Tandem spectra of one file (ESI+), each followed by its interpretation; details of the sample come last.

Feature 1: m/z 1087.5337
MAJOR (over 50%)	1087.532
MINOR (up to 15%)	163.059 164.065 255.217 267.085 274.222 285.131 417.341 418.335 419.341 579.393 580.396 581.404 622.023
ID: The ion is C50H85O25+. The selected precursor is its M+2 isotope peak. It comes off at 309 s.

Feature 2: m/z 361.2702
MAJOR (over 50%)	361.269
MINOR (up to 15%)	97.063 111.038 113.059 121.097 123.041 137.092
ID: Best ion formula, uncertain: C23H37O3+. Possibly formed in the source. It comes off at 466 s.

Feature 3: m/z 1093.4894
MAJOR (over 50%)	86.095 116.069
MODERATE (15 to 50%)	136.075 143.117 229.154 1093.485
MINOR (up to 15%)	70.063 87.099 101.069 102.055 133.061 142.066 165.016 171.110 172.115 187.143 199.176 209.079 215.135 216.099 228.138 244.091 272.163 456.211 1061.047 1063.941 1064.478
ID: By mass alone: 116.069 C5H10NO2+, 102.055 C4H8NO2+, 101.069 C4H9N2O+, 86.095 C5H12N+, 70.063 C4H8N+. Often a marker: 86.095 (leucine or isoleucine immonium); isomers are possible. Formula: undetermined. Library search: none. It comes off at 320 s.

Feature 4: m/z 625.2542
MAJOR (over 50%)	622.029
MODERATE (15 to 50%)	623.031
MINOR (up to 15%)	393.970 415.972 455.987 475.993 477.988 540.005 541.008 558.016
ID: Best ion formula, uncertain: C36H37N2O8+. Much of the strong signal is not assigned to this ion. It comes off at 323 s.

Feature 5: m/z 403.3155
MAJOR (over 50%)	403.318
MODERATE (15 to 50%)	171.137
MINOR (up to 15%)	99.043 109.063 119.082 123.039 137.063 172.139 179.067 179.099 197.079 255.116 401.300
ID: Formula candidates: C21H43N2O5+, score 0.31. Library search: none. It comes off at 513 s.

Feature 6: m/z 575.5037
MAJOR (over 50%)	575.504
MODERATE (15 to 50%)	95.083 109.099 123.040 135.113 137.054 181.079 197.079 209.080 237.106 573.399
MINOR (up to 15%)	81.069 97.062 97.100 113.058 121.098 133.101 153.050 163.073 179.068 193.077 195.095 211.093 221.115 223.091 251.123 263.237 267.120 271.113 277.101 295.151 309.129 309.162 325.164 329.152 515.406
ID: Best ion formula, uncertain: C37H67O4+. A better scan would help confirm this. It comes off at 534 s.

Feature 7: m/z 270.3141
MAJOR (over 50%)	270.314 [precursor]
MODERATE (15 to 50%)	186.220 [C12H28N+]
MINOR (up to 15%)	69.070 97.062 102.126 [C6H16N+] 109.061 111.042 111.078 119.082 121.098 123.080 124.086 127.077 131.082 139.110 141.021 153.022 171.033 173.053 179.104 184.203 [C12H26N+] 187.225
ID: The ion is C18H40N+. A better scan would help confirm this. It comes off at 401 s.

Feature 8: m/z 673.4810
MAJOR (over 50%)	575.502 [C37H67O4+] 576.507
MODERATE (15 to 50%)	123.041 181.081 197.075
MINOR (up to 15%)	109.098 123.115 [C9H15+] 137.055 155.010 179.065 179.105 [C11H15O2+] 193.082 [C11H13O3+] 209.079 [C11H13O4+] 223.096 [C12H15O4+] 237.109 [C13H17O4+] 239.234 [C16H31O+] 251.127 [C14H19O4+] 253.101 255.120 [C13H19O5+] 263.236 [C18H31O+] 295.150 [C16H23O5+] 309.159 311.145 313.270 [C19H37O3+] 323.146 329.154 337.272 [C21H37O3+] 341.157 353.158 355.171 367.171 369.188 385.186 547.482 577.511 671.468
ID: Probably PA 34:2, C37H69O8P, as [M+H]+. It comes off at 558 s.

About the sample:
Source given for the study: food metagenome
Acquired on: maXis
This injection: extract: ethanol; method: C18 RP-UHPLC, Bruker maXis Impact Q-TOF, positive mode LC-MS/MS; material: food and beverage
Dataset: Global Foodomics dataset 3500
